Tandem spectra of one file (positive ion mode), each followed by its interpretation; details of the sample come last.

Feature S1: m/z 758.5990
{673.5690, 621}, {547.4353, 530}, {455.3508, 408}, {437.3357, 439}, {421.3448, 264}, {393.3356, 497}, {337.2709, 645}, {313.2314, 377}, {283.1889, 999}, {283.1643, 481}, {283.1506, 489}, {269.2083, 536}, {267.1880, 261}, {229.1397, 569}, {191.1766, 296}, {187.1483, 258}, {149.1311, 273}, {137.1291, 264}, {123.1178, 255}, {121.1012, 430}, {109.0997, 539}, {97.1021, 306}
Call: By mass alone: 109.0997 C8H13+. Formula: undetermined. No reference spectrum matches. It comes off at 16.4 min.

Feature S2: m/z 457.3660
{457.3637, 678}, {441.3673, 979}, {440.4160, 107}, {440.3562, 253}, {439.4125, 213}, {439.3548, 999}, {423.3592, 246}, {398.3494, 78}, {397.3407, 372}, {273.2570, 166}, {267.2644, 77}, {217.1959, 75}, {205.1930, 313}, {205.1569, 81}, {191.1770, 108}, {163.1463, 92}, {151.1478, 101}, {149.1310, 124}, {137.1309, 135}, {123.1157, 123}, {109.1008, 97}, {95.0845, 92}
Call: The ion is C30H49O3+. It comes off at 16.5 min.

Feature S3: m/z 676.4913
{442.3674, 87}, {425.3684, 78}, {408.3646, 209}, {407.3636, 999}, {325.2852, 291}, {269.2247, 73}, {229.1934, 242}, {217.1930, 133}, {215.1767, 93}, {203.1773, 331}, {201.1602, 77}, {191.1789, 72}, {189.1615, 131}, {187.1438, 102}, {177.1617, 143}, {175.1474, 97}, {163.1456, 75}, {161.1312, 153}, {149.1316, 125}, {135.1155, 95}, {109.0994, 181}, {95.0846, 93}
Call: Best ion formula, uncertain: C43H66NO5+. It comes off at 16.5 min.
Fragment ions: 95.0846: C7H11+; 135.1155: C10H15+; 161.1312: C12H17+; 175.1474: C13H19+; 177.1617: C13H21+; 189.1615: C14H21+; 203.1773: C15H23+; 217.1930: C16H25+; 229.1934: C17H25+; 269.2247: C20H29+; 407.3636: C30H47+

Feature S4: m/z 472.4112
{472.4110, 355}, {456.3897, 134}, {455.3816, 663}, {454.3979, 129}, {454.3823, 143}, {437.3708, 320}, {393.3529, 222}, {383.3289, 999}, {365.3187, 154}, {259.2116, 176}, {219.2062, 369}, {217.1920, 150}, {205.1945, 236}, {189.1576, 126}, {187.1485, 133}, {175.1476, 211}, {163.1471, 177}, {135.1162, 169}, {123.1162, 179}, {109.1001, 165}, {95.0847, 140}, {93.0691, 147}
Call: Best ion formula, uncertain: C31H54NO2+. It comes off at 16.4 min.

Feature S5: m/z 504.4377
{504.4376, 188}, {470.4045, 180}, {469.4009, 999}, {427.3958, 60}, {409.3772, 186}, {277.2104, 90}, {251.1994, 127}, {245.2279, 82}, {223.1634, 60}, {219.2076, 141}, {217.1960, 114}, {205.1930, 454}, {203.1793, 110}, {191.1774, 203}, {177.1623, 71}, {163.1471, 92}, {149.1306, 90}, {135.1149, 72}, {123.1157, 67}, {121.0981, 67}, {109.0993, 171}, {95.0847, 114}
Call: Ion C32H58NO3+, likely [M+NH4]+ of C32H54O3; structure open. This scan alone may not settle the call. It comes off at 16.5 min.
Fragment ions: 95.0847: C7H11+; 123.1157: C9H15+; 163.1471: C12H19+; 177.1623: C13H21+; 205.1930: C15H25+; 251.1994: C16H27O2+; 469.4009: C32H53O2+ (H2O + NH3 lost); 504.4376: C32H58NO3+ (precursor)

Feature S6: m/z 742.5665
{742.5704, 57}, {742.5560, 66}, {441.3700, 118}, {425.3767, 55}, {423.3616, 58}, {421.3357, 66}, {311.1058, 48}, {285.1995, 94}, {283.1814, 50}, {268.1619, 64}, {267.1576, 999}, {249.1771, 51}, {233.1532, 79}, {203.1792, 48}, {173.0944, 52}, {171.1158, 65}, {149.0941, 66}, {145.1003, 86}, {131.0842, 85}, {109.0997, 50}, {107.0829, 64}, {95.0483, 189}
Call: By mass alone: 171.1158 C13H15+, 145.1003 C11H13+, 131.0842 C10H11+, 109.0997 C8H13+. Formula: undetermined. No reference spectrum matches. It comes off at 16.6 min.

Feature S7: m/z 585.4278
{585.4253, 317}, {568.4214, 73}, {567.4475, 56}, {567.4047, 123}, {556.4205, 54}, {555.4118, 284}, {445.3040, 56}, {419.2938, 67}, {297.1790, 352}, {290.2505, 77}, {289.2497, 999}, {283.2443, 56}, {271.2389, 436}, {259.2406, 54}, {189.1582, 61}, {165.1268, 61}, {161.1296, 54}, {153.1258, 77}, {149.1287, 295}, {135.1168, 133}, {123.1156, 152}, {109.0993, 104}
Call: Best ion formula, uncertain: C40H57O3+. It comes off at 16.6 min.

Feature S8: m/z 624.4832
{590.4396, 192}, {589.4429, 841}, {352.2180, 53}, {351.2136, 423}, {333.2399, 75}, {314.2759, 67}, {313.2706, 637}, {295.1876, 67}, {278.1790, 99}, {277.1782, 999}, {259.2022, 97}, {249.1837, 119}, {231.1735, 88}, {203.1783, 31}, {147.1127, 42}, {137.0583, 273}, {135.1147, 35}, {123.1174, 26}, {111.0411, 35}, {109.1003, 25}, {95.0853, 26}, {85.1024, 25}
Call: Tentative formulas, best first: C36H66NO7+ (score 0.14, explains 76%). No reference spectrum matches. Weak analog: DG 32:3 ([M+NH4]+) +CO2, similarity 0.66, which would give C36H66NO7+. It comes off at 16.5 min.

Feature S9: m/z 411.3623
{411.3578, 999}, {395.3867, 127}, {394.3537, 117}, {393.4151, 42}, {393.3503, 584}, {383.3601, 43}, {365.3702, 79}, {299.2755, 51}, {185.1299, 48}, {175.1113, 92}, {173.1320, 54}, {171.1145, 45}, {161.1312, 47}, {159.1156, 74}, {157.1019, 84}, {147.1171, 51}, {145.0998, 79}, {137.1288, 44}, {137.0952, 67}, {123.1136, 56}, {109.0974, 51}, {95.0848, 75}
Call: Best ion formula, uncertain: C29H47O+. This scan alone may not settle the call. It comes off at 16.5 min.
Fragment ions: 95.0848: C7H11+; 137.0952: C9H13O+; 145.0998: C11H13+; 159.1156: C12H15+; 161.1312: C12H17+; 173.1320: C13H17+; 175.1113: C12H15O+; 393.3503: C29H45+ (H2O lost); 411.3578: C29H47O+ (precursor)

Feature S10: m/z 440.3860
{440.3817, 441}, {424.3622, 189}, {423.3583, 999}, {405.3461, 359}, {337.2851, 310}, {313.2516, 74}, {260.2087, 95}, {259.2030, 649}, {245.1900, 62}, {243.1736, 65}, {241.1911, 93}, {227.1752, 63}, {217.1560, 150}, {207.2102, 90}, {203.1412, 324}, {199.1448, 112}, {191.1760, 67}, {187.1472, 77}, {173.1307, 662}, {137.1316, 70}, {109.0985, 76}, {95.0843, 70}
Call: Best ion formula, uncertain: C30H50NO+. It comes off at 16.6 min.
Fragment ions: 95.0843: C7H11+; 137.1316: C10H17+; 173.1307: C13H17+; 187.1472: C14H19+; 203.1412: C14H19O+; 207.2102: C15H27+; 243.1736: C17H23O+; 259.2030: C18H27O+; 313.2516: C22H33O+; 423.3583: C30H47O+ (NH3 lost); 440.3817: C30H50NO+ (precursor)

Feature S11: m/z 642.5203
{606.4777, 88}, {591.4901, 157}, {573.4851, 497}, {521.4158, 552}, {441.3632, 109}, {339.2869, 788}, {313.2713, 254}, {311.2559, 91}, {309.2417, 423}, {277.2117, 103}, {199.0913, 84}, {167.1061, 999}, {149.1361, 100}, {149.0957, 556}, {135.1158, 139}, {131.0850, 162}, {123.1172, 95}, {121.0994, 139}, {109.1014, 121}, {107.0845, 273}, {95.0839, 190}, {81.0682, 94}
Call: By mass alone: 167.1061 C10H15O2+, 149.0957 C10H13O+, 135.1158 C10H15+, 131.0850 C10H11+, 107.0845 C8H11+. Formula: undetermined. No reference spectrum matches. It comes off at 16.5 min.

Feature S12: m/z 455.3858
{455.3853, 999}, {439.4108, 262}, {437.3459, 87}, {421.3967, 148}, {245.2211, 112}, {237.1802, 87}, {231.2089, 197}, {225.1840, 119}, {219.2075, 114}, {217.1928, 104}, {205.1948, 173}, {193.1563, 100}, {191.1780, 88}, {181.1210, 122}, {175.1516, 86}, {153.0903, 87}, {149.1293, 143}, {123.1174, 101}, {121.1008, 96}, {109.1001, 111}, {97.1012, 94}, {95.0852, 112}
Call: The ion is C31H51O2+. It comes off at 16.4 min.

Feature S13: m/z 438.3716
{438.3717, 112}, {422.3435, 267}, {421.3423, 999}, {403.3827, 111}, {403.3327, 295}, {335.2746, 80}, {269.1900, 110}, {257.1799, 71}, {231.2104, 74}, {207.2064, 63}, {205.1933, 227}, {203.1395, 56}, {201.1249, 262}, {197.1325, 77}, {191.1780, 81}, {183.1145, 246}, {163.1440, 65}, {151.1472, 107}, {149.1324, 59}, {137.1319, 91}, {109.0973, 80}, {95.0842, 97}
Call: Mass differences fit H2O + NH3 to 403.3327. Tentative formulas, best first: C30H48NO+ (score 0.84, explains 43%). Top candidate: [M+H]+ of C30H47NO. Assuming C30H48NO+: assigned ions: 421.3423 C30H45O+, 403.3327 C30H43+, 205.1933 C15H25+, 151.1472 C11H19+, 137.1319 C10H17+, 95.0842 C7H11+. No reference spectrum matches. It comes off at 16.5 min.

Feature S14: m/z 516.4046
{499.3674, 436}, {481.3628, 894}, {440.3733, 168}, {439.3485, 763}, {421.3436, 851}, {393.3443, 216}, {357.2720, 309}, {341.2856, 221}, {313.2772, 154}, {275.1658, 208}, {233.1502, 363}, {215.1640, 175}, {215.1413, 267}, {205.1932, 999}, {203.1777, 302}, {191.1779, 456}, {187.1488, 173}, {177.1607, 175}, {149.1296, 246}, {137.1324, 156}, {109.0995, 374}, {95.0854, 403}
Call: By mass alone: 95.0854 C7H11+. Formula: undetermined. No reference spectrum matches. It comes off at 16.6 min.

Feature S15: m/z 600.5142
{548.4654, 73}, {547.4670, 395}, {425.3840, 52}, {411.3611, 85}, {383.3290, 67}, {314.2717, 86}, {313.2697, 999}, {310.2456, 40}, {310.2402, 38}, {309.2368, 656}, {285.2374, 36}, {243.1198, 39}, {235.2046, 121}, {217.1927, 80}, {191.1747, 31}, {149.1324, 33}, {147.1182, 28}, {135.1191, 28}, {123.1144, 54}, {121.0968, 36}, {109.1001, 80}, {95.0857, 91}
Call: By mass alone: 109.1001 C8H13+, 95.0857 C7H11+. Formula: undetermined. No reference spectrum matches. It comes off at 16.6 min.

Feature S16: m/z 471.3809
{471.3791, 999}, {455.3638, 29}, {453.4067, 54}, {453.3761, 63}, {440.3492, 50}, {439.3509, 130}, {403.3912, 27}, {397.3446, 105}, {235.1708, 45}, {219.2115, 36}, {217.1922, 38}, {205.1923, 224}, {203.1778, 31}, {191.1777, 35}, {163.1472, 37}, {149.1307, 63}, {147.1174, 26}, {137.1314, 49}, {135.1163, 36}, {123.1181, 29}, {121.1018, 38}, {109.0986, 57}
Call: Best ion formula, uncertain: C31H51O3+. It comes off at 16.5 min.

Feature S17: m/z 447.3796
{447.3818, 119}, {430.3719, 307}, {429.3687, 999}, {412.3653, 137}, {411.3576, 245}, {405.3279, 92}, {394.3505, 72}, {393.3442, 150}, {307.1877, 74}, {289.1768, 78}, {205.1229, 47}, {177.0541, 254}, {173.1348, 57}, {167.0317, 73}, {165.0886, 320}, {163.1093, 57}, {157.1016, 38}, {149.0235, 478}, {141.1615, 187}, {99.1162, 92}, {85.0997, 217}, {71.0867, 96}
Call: Best ion formula, uncertain: C29H51O3+. Another ion of the same compound would help confirm this. It comes off at 16.5 min.

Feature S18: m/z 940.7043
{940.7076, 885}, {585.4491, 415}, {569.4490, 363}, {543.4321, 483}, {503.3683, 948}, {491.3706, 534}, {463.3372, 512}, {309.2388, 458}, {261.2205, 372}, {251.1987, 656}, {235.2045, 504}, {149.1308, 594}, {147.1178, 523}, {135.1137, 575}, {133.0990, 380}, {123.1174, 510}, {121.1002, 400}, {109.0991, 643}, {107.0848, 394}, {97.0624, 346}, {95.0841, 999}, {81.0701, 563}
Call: By mass alone: 107.0848 C8H11+, 95.0841 C7H11+, 81.0701 C6H9+. Formula: undetermined. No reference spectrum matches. It comes off at 16.6 min.

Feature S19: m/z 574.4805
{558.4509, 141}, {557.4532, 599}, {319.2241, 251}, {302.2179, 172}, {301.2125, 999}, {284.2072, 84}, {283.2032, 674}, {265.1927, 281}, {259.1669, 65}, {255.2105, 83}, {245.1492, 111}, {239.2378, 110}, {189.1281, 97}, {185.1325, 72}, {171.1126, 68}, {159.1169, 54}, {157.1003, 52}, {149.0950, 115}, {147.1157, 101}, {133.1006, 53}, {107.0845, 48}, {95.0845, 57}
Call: The ion is C36H64NO4+. It comes off at 16.4 min.
Fragment ions: 95.0845: C7H11+; 107.0845: C8H11+; 133.1006: C10H13+; 147.1157: C11H15+; 149.0950: C10H13O+; 157.1003: C12H13+; 259.1669: C17H23O2+; 265.1927: C20H25+; 283.2032: C20H27O+; 319.2241: C20H31O3+; 557.4532: C36H61O4+ (NH3 lost)

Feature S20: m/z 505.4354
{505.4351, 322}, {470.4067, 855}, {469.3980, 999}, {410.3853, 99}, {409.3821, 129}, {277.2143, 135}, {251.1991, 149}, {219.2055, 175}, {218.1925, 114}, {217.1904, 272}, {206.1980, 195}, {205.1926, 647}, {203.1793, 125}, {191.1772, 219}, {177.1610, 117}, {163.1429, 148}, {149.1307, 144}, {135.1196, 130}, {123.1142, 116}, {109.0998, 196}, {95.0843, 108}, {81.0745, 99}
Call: By mass alone: 163.1429 C7H19N2O2+, 109.0998 C8H13+, 95.0843 C7H11+. Formula: undetermined. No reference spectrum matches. It comes off at 16.5 min.

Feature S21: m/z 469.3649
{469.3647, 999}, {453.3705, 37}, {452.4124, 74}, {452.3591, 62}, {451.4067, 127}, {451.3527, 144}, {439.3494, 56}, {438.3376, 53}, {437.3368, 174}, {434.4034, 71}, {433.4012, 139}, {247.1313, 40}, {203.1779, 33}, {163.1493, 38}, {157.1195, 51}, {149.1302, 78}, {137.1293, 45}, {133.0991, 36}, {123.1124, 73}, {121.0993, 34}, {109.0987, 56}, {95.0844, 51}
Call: Best ion formula, uncertain: C31H49O3+. Another ion of the same compound would help confirm this. It comes off at 16.6 min.

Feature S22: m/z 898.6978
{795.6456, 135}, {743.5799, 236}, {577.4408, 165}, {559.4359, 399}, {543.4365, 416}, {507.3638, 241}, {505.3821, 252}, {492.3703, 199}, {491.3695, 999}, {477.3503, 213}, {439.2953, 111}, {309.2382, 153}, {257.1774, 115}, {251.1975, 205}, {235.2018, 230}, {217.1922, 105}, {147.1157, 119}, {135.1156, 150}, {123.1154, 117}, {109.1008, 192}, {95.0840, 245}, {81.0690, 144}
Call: By mass alone: 147.1157 C11H15+, 135.1156 C10H15+, 123.1154 C9H15+, 109.1008 C8H13+, 81.0690 C6H9+. Formula: undetermined. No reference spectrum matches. It comes off at 16.4 min.

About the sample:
Source: Euphorbia abdelkuri
Acquired on: maXis
Method: LC-MS/MS reverse phase C18, ESI positive, qTOF maXis II
Extract: ethyl acetate then acetonitrile
Material: whole plant, pooled specimens
Setting: botanical garden greenhouse
Dataset: Metabolomic profiles of 43 Euphorbia species
